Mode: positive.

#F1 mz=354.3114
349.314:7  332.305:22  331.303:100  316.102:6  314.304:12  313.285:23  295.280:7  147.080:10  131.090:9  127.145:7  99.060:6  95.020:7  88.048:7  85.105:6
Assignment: Not annotated. Observed at 7.5 min.

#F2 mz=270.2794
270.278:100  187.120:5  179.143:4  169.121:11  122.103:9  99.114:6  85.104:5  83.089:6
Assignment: Ion formula probably C17H36NO+. Observed at 7.6 min.

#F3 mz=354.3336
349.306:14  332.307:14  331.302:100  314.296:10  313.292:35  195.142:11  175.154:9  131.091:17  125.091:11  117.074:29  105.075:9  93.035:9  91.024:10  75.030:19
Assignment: Not annotated. Observed at 7.8 min.

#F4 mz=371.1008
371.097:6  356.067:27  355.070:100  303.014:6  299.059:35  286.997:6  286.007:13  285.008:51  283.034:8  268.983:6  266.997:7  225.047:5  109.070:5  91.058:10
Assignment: Likely siloxane background ion. Confidence 0.95. Observed at 8.1 min.

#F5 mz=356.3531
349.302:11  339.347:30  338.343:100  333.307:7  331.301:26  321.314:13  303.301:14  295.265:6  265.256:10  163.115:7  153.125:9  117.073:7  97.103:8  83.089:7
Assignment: Precursor loses H2O to 338.343. The ion is C22H46NO2+. Observed at 7.1 min.

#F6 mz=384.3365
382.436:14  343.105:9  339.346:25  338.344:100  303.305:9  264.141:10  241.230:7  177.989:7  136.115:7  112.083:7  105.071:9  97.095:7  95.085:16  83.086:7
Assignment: Fragments with one fitting formula: 105.071 C8H9+, 95.085 C7H11+, 83.086 C6H11+. Observed at 7.7 min.

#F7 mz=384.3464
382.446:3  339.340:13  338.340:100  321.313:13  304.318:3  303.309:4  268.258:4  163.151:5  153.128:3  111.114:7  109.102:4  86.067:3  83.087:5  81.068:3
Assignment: Precursor loses CH2O2 to 338.340. Likely formula C23H45NO3 ([M+H]+, ion C23H46NO3+). This scan alone may not settle the call. Confidence 0.74. Observed at 7.7 min.

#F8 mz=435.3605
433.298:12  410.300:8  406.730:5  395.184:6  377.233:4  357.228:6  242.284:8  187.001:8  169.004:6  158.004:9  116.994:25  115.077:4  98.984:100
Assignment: Tentatively Tris(2-ethylhexyl)phosphate, CCCCC(CC)COP(=O)(OCC(CC)CCCC)OCC(CC)CCCC (C24H51O4P, [M+H]+). Likely class: Organic phosphoric acids and derivatives. Confidence 0.65. Observed at 7.4 min.
Ranked candidates for C24H51O4P [M+H]+: Tris(2-ethylhexyl)phosphate, CCCCC(CC)COP(=O)(OCC(CC)CCCC)OCC(CC)CCCC, p=65% | dodecyl dihexyl phosphate, CCCCCCCCCCCCOP(=O)(OCCCCCC)OCCCCCC, p=5% | none of these, p=30%

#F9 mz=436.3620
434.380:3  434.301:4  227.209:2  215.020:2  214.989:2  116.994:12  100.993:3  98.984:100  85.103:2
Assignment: Tentatively Tris(2-ethylhexyl)phosphate, CCCCC(CC)COP(=O)(OCC(CC)CCCC)OCC(CC)CCCC (C24H51O4P, [M+H]+). What was isolated is the M+1 isotope of that ion. Confidence 0.52. Observed at 8.3 min.

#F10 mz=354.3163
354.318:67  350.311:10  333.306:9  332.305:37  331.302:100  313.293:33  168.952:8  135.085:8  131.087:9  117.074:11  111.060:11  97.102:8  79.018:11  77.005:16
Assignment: Fragments with one fitting formula: 79.018 C5H3O+. Observed at 8.0 min.

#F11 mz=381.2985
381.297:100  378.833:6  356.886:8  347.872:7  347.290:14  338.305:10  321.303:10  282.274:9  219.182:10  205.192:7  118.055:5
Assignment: Ion formula probably C23H41O4+. This scan alone may not settle the call. Observed at 7.8 min.

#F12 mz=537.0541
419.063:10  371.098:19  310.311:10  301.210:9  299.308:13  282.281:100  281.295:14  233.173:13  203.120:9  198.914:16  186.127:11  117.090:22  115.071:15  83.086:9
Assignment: Fragments with one fitting formula: 83.086 C6H11+. Observed at 8.6 min.

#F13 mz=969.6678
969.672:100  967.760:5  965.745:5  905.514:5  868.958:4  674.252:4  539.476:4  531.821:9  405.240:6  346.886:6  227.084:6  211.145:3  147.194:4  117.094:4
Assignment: The ion is C48H98NaO17+. This ion alone may not settle the call. Observed at 6.5 min.

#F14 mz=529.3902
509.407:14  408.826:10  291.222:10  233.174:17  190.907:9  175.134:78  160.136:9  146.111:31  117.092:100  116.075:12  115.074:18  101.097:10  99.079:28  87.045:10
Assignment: Ion formula probably C33H53O5+. This scan alone may not settle the call. Observed at 8.6 min.

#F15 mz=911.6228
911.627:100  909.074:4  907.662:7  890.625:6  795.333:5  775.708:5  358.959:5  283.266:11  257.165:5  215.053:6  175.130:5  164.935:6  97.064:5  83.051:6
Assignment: Ion formula probably C45H92NaO16+. This ion alone may not settle the call. Observed at 6.3 min.

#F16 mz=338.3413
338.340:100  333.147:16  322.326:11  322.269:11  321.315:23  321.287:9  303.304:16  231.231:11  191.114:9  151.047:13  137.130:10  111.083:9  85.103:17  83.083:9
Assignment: Precursor loses NH3 to 321.315, H2O + NH3 to 303.304. The ion is C22H44NO+. Observed at 7.7 min.

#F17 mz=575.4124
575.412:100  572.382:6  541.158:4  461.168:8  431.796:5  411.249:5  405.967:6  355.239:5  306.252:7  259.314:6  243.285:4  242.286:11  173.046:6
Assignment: Ion formula probably C29H60NaO9+. This ion alone may not settle the call. Observed at 6.7 min.

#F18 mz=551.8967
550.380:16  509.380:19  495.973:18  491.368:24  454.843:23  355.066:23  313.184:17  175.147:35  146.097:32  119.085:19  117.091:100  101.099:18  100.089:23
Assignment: Fragments with one fitting formula: 146.097 C10H12N+, 119.085 C9H11+. Observed at 7.0 min.

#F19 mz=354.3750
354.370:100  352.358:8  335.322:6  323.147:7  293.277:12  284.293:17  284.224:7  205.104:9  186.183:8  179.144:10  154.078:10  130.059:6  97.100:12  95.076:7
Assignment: The ion is C23H48NO+. This scan alone may not settle the call. Observed at 8.7 min.

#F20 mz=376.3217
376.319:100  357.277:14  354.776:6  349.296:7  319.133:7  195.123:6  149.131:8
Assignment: Ion formula probably C24H42NO2+. Observed at 7.9 min.

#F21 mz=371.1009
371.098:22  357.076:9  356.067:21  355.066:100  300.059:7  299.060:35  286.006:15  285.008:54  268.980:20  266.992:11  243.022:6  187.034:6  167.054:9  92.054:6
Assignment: Likely siloxane background ion. Confidence 0.95. Observed at 7.6 min.

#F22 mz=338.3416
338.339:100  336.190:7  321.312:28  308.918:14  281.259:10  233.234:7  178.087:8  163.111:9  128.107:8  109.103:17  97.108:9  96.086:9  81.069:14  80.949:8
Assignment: Likely formula C22H43NO ([M+H]+, ion C22H44NO+). Observed at 7.1 min.

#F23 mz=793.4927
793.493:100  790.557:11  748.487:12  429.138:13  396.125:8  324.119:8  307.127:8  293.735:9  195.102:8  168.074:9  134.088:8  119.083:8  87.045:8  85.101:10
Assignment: The ion is C38H74NaO15+. This ion alone may not settle the call. Observed at 6.7 min.

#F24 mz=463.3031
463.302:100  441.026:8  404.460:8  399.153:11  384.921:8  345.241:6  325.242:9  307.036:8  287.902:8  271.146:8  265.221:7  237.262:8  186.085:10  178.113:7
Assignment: Ion formula probably C25H44NaO6+. This ion alone may not settle the call. Observed at 6.4 min.

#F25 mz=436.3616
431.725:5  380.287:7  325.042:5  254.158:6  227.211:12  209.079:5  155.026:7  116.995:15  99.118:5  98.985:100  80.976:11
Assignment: Ion formula probably C24H52O4P+. What was isolated is the M+1 isotope of that ion. Confidence 0.68. Observed at 7.7 min.

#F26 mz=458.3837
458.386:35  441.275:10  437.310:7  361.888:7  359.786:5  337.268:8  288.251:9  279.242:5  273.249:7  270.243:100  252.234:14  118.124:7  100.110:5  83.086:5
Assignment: Ion formula probably C26H52NO5+. Confidence 0.89. Observed at 6.9 min.

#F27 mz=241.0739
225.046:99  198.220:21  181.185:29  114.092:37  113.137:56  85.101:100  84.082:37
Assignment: Fragments with one fitting formula: 114.092 C6H12NO+, 85.101 C6H13+. Observed at 8.1 min.

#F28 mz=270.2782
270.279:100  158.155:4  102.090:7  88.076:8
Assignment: Ion formula probably C17H36NO+. This scan alone may not settle the call. Observed at 7.3 min.

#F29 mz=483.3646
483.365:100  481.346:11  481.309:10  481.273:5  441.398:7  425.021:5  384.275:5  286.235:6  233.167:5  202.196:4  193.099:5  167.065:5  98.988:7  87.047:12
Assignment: Ion formula probably C26H52NaO6+. This scan alone may not settle the call. Observed at 8.2 min.

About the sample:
Acquired on: maXis
Study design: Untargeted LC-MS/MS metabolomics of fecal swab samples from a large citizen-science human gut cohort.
Run type: blank
Data set: AmericanGut3K dataset
Accession: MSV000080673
